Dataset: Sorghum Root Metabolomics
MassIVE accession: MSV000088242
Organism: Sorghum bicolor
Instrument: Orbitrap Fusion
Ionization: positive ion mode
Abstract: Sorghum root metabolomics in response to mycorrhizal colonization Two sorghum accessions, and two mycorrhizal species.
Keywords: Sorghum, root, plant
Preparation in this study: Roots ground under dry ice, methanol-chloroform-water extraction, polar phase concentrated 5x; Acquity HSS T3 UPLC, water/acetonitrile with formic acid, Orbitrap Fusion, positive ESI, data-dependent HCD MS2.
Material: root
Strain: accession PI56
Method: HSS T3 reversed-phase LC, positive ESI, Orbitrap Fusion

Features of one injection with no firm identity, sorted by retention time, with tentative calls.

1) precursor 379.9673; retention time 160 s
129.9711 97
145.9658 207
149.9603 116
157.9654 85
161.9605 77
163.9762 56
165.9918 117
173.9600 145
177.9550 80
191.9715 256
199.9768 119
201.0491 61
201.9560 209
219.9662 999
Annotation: Reads as inorganic or metal-containing ion.

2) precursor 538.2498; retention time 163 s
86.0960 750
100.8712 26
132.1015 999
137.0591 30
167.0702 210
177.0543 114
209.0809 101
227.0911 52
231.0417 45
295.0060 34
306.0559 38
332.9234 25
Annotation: Ion formula probably C23H40NO13+.
Peak formulas, by exact mass: 86.0960: C5H12N+; 132.1015: C6H14NO2+; 167.0702: C9H11O3+; 177.0543: C10H9O3+; 209.0809: C11H13O4+; 227.0911: C11H15O5+

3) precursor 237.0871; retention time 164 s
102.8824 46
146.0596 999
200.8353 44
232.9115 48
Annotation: Likely formula C11H12N2O4 ([M+H]+, ion C11H13N2O4+).
Peak formulas, by exact mass: 146.0596: C9H8NO+ (C2H5NO3 lost)
Candidates for C11H12N2O4 [M+H]+, with the chance of each: 0.27 Formylkynurenine, NC(CC(=O)c1ccccc1NC=O)C(=O)O; 0.73 something else

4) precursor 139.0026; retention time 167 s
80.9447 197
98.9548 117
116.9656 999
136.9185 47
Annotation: Reads as inorganic or metal-containing ion.

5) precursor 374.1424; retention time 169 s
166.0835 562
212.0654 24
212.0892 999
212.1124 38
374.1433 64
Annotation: Ion formula probably C14H25NNaO9+.
Peak formulas, by exact mass: 166.0835: C7H13NNaO2+; 212.0892: C8H15NNaO4+; 374.1433: precursor

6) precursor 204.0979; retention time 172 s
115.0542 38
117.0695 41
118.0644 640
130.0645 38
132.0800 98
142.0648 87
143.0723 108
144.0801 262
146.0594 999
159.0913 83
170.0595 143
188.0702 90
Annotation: Small ions: 132.0800 C9H10N+. No formula scored well. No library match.

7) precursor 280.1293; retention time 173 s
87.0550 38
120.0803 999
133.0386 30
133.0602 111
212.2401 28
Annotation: Likely Phe-Asn, NC(=O)CC(NC(=O)C(N)Cc1ccccc1)C(=O)O or a close isomer (C13H17N3O4, [M+H]+). Class: Carboxylic acids and derivatives.
Peak formulas, by exact mass: 120.0803: C8H10N+; 133.0602: C4H9N2O3+
Candidates for C13H17N3O4 [M+H]+, with the chance of each: 0.71 Phe-Asn, NC(=O)CC(NC(=O)C(N)Cc1ccccc1)C(=O)O; 0.29 something else

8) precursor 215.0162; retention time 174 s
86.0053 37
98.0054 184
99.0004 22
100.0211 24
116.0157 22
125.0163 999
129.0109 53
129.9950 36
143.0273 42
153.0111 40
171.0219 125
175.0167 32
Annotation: Ion formula probably C7H8ClN4S+.
Peak formulas, by exact mass: 98.0054: C4H4NS+; 125.0163: C5H5N2S+ (C2H3ClN2 lost)

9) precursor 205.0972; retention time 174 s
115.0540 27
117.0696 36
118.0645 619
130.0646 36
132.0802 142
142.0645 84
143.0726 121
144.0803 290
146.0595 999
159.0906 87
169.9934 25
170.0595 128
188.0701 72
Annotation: Likely formula C11H12N2O2 ([M+H]+, ion C11H13N2O2+). Class: Indoles and derivatives.
Peak formulas, by exact mass: 118.0645: C8H8N+ (C3H5NO2 lost); 132.0802: C9H10N+ (C2H3NO2 lost); 142.0645: C10H8N+ (CH5NO2 lost); 143.0726: C10H9N+•; 144.0803: C10H10N+ (CH3NO2 lost); 146.0595: C9H8NO+ (C2H5NO lost); 159.0906: C10H11N2+ (CH2O2 lost); 170.0595: C11H8NO+ (H2O + NH3 lost); 188.0701: C11H10NO2+ (NH3 lost)
Candidates for C11H12N2O2 [M+H]+, with the chance of each: 0.30 Tryptophan, NC(Cc1c[nH]c2ccccc12)C(=O)O; 0.70 something else

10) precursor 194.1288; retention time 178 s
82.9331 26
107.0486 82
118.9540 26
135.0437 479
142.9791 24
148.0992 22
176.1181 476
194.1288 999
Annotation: Ion formula C10H16N3O+; adduct and structure open.
Peak formulas, by exact mass: 107.0486: C7H7O+ (C3H9N3 lost); 176.1181: C10H14N3+ (H2O lost); 194.1288: precursor

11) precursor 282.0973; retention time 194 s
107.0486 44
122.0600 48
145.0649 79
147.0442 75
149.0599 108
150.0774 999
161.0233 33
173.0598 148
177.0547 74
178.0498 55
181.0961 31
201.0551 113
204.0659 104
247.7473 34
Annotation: Ion formula probably C13H16NO6+. This ion alone may not settle the call.

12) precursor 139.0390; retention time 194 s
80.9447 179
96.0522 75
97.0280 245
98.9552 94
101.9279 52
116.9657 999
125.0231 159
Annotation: Ion formula C7H7O3+; adduct and structure open. A better scan would help confirm this. Much of the strong signal is not assigned to this ion.

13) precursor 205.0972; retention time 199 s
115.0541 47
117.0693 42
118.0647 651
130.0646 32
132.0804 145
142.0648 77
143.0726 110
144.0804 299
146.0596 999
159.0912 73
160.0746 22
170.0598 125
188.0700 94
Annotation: Likely formula C11H12N2O2 ([M+H]+, ion C11H13N2O2+). Class: Indoles and derivatives.
Peak formulas, by exact mass: 115.0541: C9H7+ (C2H6N2O2 lost); 117.0693: C9H9+ (C2H4N2O2 lost); 118.0647: C8H8N+ (C3H5NO2 lost); 132.0804: C9H10N+ (C2H3NO2 lost); 142.0648: C10H8N+ (CH5NO2 lost); 143.0726: C10H9N+•; 144.0804: C10H10N+ (CH3NO2 lost); 146.0596: C9H8NO+ (C2H5NO lost); 159.0912: C10H11N2+ (CH2O2 lost); 170.0598: C11H8NO+ (H2O + NH3 lost); 188.0700: C11H10NO2+ (NH3 lost)
Candidates for C11H12N2O2 [M+H]+, with the chance of each: 0.30 Tryptophan, NC(Cc1c[nH]c2ccccc12)C(=O)O; 0.70 something else

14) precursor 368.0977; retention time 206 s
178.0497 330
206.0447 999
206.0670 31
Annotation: Ion formula probably C16H18NO9+.
Peak formulas, by exact mass: 178.0497: C9H8NO3+; 206.0447: C10H8NO4+
Candidates for C16H17NO9 [M+H]+, with the chance of each: 0.11 Zeanoside B, O=C(O)c1cc(=O)[nH]c2c(OC3OC(CO)C(O)C(O)C3O)cccc12; 0.07 Xanthurenate-8-O-glucoside, O=C(O)c1cc(O)c2cccc(OC3OC(CO)C(O)C(O)C3O)c2n1; 0.82 something else

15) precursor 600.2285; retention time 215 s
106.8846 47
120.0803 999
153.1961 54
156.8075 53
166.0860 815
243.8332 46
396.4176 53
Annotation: Ion formula probably C27H38NO14+.
Peak formulas, by exact mass: 120.0803: C8H10N+; 166.0860: C9H12NO2+

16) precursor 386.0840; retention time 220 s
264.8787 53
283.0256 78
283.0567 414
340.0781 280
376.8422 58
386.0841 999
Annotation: Neutral losses: CH2O2 to 340.0781. Ranked ion formulas (unconfirmed): C15H20N3O5S2+ (score 0.89, explains 76%); C23H16NO3S+ (score 0.08, explains 76%). Top candidate: [M+H]+ of C15H19N3O5S2. Assuming C15H20N3O5S2+: main product ions: 340.0781 C14H18N3O3S2+, 283.0567 C12H15N2O2S2+. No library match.

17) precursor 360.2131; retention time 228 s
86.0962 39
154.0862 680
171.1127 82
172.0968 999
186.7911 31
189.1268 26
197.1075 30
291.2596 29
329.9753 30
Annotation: Ion formula probably C16H30N3O6+.
Peak formulas, by exact mass: 154.0862: C8H12NO2+; 171.1127: C8H15N2O2+; 172.0968: C8H14NO3+

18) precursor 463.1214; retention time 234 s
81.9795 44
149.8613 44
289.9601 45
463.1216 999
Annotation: Ion formula C17H28KO12+; adduct and structure open. This ion alone may not settle the call.

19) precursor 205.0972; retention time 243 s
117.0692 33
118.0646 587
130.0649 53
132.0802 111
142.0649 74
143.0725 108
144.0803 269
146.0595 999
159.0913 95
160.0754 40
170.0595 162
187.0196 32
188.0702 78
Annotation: Likely formula C11H12N2O2 ([M+H]+, ion C11H13N2O2+). Class: Indoles and derivatives.
Peak formulas, by exact mass: 118.0646: C8H8N+ (C3H5NO2 lost); 130.0649: C9H8N+ (C2H5NO2 lost); 132.0802: C9H10N+ (C2H3NO2 lost); 142.0649: C10H8N+ (CH5NO2 lost); 143.0725: C10H9N+•; 144.0803: C10H10N+ (CH3NO2 lost); 146.0595: C9H8NO+ (C2H5NO lost); 159.0913: C10H11N2+ (CH2O2 lost); 160.0754: C10H10NO+ (CH3NO lost); 170.0595: C11H8NO+ (H2O + NH3 lost); 188.0702: C11H10NO2+ (NH3 lost)
Candidates for C11H12N2O2 [M+H]+, with the chance of each: 0.30 Tryptophan, NC(Cc1c[nH]c2ccccc12)C(=O)O; 0.70 something else

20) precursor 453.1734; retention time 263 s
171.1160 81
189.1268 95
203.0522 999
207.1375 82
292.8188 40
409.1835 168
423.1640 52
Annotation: Likely formula C20H30O10 ([M+Na]+, ion C20H30NaO10+).
Peak formulas, by exact mass: 171.1160: C13H15+; 189.1268: C13H17O+; 203.0522: C6H12NaO6+; 207.1375: C13H19O2+

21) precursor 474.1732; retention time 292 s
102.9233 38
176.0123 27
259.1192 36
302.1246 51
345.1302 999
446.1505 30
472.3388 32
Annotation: Tentatively Folinic acid, Nc1nc(=O)c2c([nH]1)NCC(CNc1ccc(C(=O)NC(CCC(=O)O)C(=O)O)cc1)N2C=O or a related isomer (C20H23N7O7, [M+H]+). Class: Carboxylic acids and derivatives.
Peak formulas, by exact mass: 302.1246: C14H16N5O3+; 345.1302: C15H17N6O4+
Candidates for C20H23N7O7 [M+H]+, with the chance of each: 0.29 Folinic acid, Nc1nc(=O)c2c([nH]1)NCC(CNc1ccc(C(=O)NC(CCC(=O)O)C(=O)O)cc1)N2C=O; 0.15 CN1C(=O)c2nc(N)nc(=O)n2CC1CNc1ccc(C(=O)NC(CCC(=O)O)C(=O)O)cc1; 0.05 10-Formyltetrahydrofolate, Nc1nc2c(c(=O)[nH]1)NC(CN(C=O)c1ccc(C(=O)NC(CCC(=O)O)C(=O)O)cc1)CN2; 0.05 Nc1nc(O)c2c(n1)NC(CNc1ccc(C(=O)NC(CCC(=O)O)C(=O)O)cc1)CN2C=O; 0.46 something else

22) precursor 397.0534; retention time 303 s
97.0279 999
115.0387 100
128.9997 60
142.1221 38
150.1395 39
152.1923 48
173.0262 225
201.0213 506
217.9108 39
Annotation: Small ions: 115.0387 C5H7O3+, 97.0279 C5H5O2+. No formula scored well. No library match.

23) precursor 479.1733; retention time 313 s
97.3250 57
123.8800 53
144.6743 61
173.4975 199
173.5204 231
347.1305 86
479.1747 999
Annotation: Ion formula probably C18H32NaO13+. A better scan would help confirm this.

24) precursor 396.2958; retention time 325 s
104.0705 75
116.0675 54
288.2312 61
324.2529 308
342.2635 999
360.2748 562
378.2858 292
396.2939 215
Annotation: Neutral losses: 3 H2O to 342.2635. Small ions: 104.0705 C4H10NO2+. No formula scored well. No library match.

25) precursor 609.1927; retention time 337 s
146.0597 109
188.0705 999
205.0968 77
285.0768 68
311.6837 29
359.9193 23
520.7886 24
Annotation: Ranked ion formulas (unconfirmed): C27H33N2O14+ (score 0.64, explains 80%). Assuming C27H33N2O14+: fragment formulas: 205.0968 C11H13N2O2+, 188.0705 C11H10NO2+, 146.0597 C9H8NO+. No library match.
